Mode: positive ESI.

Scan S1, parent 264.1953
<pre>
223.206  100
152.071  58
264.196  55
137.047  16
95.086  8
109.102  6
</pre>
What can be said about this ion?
Small ions: 152.071 C8H10NO2+, 109.102 C8H13+, 95.086 C7H11+. RT = 10.8 min

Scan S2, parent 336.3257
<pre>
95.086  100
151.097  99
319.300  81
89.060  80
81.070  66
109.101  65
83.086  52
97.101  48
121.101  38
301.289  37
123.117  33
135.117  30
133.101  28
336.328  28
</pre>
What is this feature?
Small ions: 135.117 C10H15+, 133.101 C10H13+, 123.117 C9H15+, 121.101 C9H13+, 109.101 C8H13+, 97.101 C7H13+, 95.086 C7H11+, 89.060 C4H9O2+, 83.086 C6H11+, 81.070 C6H9+. Often a marker: 89.060 (polyethylene glycol unit); isomers are possible. RT = 10.8 min

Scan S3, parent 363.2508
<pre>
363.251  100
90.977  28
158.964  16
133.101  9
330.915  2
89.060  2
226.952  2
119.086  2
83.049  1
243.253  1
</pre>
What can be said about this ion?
Small ions: 133.101 C10H13+, 119.086 C9H11+, 89.060 C4H9O2+, 83.049 C5H7O+. RT = 10.8 min

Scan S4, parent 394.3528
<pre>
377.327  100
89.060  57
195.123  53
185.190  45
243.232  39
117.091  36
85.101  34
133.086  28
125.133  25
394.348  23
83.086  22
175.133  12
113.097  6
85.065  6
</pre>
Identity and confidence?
Small ions: 133.086 C6H13O3+, 125.133 C9H17+, 117.091 C6H13O2+, 113.097 C7H13O+, 89.060 C4H9O2+, 85.101 C6H13+, 85.065 C5H9O+, 83.086 C6H11+. Often a marker: 133.086 (polyethylene glycol unit), 89.060 (polyethylene glycol unit); isomers are possible. RT = 10.9 min

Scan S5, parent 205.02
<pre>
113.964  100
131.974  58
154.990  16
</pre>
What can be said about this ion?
Reads as inorganic or metal-containing ion. Confidence 0.80. RT = 10.9 min

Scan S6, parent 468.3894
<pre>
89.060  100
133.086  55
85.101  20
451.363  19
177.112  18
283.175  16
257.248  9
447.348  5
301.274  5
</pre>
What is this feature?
Small ions: 133.086 C6H13O3+, 89.060 C4H9O2+, 85.101 C6H13+. Often a marker: 133.086 (polyethylene glycol unit), 89.060 (polyethylene glycol unit); isomers are possible. RT = 10.9 min

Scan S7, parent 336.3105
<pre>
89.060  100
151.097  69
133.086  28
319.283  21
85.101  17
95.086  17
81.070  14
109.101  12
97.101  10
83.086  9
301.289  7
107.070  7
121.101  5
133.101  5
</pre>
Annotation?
Small ions: 151.097 C6H15O4+, 133.086 C6H13O3+, 121.101 C9H13+, 109.101 C8H13+, 107.070 C4H11O3+, 97.101 C7H13+, 95.086 C7H11+, 89.060 C4H9O2+, 85.101 C6H13+, 83.086 C6H11+, 81.070 C6H9+. Often a marker: 133.086 (polyethylene glycol unit), 89.060 (polyethylene glycol unit); isomers are possible. RT = 10.9 min

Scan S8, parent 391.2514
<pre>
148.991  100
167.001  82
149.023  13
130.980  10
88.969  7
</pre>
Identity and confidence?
No confident match or formula. RT = 11.0 min

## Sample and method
Source given for the study: environmental samples
Instrument: Q Exactive
Material: seawater dissolved organic matter
Extract: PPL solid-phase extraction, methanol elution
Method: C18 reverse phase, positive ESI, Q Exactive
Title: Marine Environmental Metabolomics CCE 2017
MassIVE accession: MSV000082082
